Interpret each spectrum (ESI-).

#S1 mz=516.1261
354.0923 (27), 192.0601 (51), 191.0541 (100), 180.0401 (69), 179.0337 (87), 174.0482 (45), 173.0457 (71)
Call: Tentative composition C25H23O12-. The selected precursor is its M+1 isotope peak. RT 5.1 min. Energy setting: 30.

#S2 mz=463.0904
301.0341 (35), 300.0281 (100, C15H8O7-•), 234.0255 (10)
Call: [M-H]- of C21H20O12; probably Hyperoside, O=c1c(OC2OC(CO)C(O)C(O)C2O)c(-c2ccc(O)c(O)c2)oc2cc(O)cc(O)c12 or a near isomer. Class: Flavonoids. This scan alone may not settle the call. RT 4.9 min. Energy setting: 30.
Ranked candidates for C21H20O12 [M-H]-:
Hyperoside, O=c1c(OC2OC(CO)C(O)C(O)C2O)c(-c2ccc(O)c(O)c2)oc2cc(O)cc(O)c12: 29%
Isoquercitroside, O=c1c(OC2OC(C(O)CO)C(O)C2O)c(-c2ccc(O)c(O)c2)oc2cc(O)cc(O)c12: 8%
none of these: 63%

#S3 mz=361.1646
236.1062 (55), 221.1553 (100, C14H21O2-), 220.1462 (49, C14H20O2-•)
Call: [M-H+HCOONa]- of C17H26O4; best candidate, uncertain: CC(C)(C)C1=CC(O)(CCC(=O)O)C=C(C(C)(C)C)C1=O. This ion alone may not settle the call. RT 4.9 min. Energy setting: 30.

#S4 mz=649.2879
605.2968 (100, C32H45O11-), 430.1685 (3), 161.0239 (30, C9H5O3-)
Call: Composition C33H45O13-; not identified further. RT 4.9 min. Energy setting: 30.

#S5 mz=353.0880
191.0560 (100, C7H11O6-), 135.0434 (25)
Call: Composition C16H17O9-; not identified further. RT 5.1 min. Energy setting: 30.

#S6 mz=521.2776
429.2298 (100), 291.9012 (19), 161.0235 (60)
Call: Composition C28H41O9-; not identified further. This scan alone may not settle the call. RT 5.1 min. Energy setting: 30.

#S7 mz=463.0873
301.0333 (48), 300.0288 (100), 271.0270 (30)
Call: Tentative composition C21H19O12-. This scan alone may not settle the call. RT 5.0 min. Energy setting: 30.

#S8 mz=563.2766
563.2787 (100, C32H39N2O7- precursor), 545.2668 (12, C32H37N2O6-), 356.1882 (15, C24H24N2O-•), 354.2069 (35, C22H28NO3-), 336.1978 (10, C22H26NO2-), 292.2098 (16), 219.0915 (5, C15H11N2-), 206.0818 (44, C11H12NO3-), 164.0720 (79, C9H10NO2-), 161.0226 (13), 133.0280 (6)
Call: Ion C32H39N2O7-, likely [M-H]- of C32H40N2O7; structure open. RT 5.2 min. Energy setting: 30.

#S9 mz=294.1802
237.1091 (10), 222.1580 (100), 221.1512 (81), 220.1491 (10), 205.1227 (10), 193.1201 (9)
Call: Composition C17H25O4-; not identified further. The selected precursor is its M+1 isotope peak. RT 4.9 min. Energy setting: 30.

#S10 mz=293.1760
236.1036 (12), 221.1543 (55, C14H21O2-), 220.1475 (45, C14H20O2-•), 205.1218 (31), 193.1604 (78, C13H21O-), 192.1148 (93, C12H16O2-•), 177.0918 (35, C11H13O2-), 136.0889 (100, C9H12O-•)
Call: [M-H]- of C17H26O4; best candidate, uncertain: CC(C)(C)C1=CC(O)(CCC(=O)O)C=C(C(C)(C)C)C1=O. RT 5.0 min. Energy setting: 30.
Ranked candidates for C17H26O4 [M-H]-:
CC(C)(C)C1=CC(O)(CCC(=O)O)C=C(C(C)(C)C)C1=O: 62%
2-(3,5-ditert-butyl-4-hydroxyphenoxy)propanoic acid, CC(Oc1cc(C(C)(C)C)c(O)c(C(C)(C)C)c1)C(=O)O: 7%
none of these: 31%

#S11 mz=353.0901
191.0552 (100, C7H11O6-), 135.0441 (13, C8H7O2-)
Call: Composition C16H17O9-; not identified further. May be an in-source fragment. RT 5.0 min. Energy setting: 30.

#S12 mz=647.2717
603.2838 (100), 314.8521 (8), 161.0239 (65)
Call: Composition C33H43O13-; not identified further. This scan alone may not settle the call. RT 5.0 min. Energy setting: 30.

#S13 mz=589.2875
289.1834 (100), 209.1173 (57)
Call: Tentative composition C28H45O13-. This scan alone may not settle the call. RT 4.9 min. Energy setting: 30.

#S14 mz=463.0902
300.0285 (100, C15H8O7-•), 271.0245 (27), 113.6155 (9)
Call: [M-H]- of C21H20O12; probably Hyperoside, O=c1c(OC2OC(CO)C(O)C(O)C2O)c(-c2ccc(O)c(O)c2)oc2cc(O)cc(O)c12 or a near isomer. RT 5.1 min. Energy setting: 30.
Ranked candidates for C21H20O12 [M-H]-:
Hyperoside, O=c1c(OC2OC(CO)C(O)C(O)C2O)c(-c2ccc(O)c(O)c2)oc2cc(O)cc(O)c12: 14%
Isoquercetrin, O=c1c(OCC2OC(O)C(O)C(O)C2O)c(-c2ccc(O)c(O)c2)oc2cc(O)cc(O)c12: 8%
O=c1c(OC2OC(CO)C(O)C(O)C2O)c(-c2ccc(O)cc2)oc2cc(O)c(O)c(O)c12: 7%
none of these: 71%

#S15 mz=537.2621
537.2623 (88, C30H37N2O7- precursor), 519.2502 (37, C30H35N2O6-), 457.2513 (18), 375.0705 (78), 354.1731 (14, C24H22N2O-•), 330.1712 (76, C19H24NO4-), 328.1915 (35, C20H26NO3-), 206.0823 (26, C11H12NO3-), 201.0169 (13), 179.0376 (8), 164.0714 (100, C9H10NO2-), 147.0456 (24, C9H7O2-)
Call: Ion C30H37N2O7-, likely [M-H]- of C30H38N2O7; structure open. RT 4.9 min. Energy setting: 30.

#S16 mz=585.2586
585.2570 (100, C32H38N2NaO7- precursor), 356.1901 (49, C24H24N2O-•), 206.0841 (59, C14H10N2-•), 164.0729 (64)
Call: Tentative composition C32H38N2NaO7-. This ion alone may not settle the call. RT 5.1 min. Energy setting: 30.

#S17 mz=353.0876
191.0560 (100, C7H11O6- quinate), 135.0444 (40, C8H7O2-)
Call: Likely Chlorogenic Acid, O=C(C=Cc1ccc(O)c(O)c1)OC1CC(O)(C(=O)O)CC(O)C1O (C16H18O9, [M-H]-). RT 4.9 min. Energy setting: 30.
Ranked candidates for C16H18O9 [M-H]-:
Chlorogenic Acid, O=C(C=Cc1ccc(O)c(O)c1)OC1CC(O)(C(=O)O)CC(O)C1O: 84%
Cryptochlorogenic acid, O=C(C=Cc1ccc(O)c(O)c1)OC1C(O)CC(O)(C(=O)O)CC1O: 4%
none of these: 12%

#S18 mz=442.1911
362.2348 (100, C21H32NO4-), 164.0724 (38, C9H10NO2-)
Call: Ion C21H32NO7S-, likely [M-H]- of C21H33NO7S; structure open. RT 4.9 min. Energy setting: 30.
Ranked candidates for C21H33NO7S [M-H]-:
O=C(CCCCCCCCCCCOS(=O)(=O)O)NC(Cc1ccccc1)C(=O)O (in silico): 21%
none of these: 79%

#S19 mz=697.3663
697.3671 (100, C32H57O16- precursor), 551.3068 (13, C26H47O12-), 400.9670 (2), 111.2622 (3)
Call: Tentative composition C32H57O16-. This scan alone may not settle the call. RT 5.2 min. Energy setting: 30.

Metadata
Species: Ipomoea batatas
MS platform: Shimadzu LCMS-9030
Sample metadata: strain: Blesbok; extract: 80% methanol; method: reversed-phase C18, negative mode, Shimadzu LCMS-9030 qTOF; material: leaves; number: 4; sample source: leaves Biological Replication
Project: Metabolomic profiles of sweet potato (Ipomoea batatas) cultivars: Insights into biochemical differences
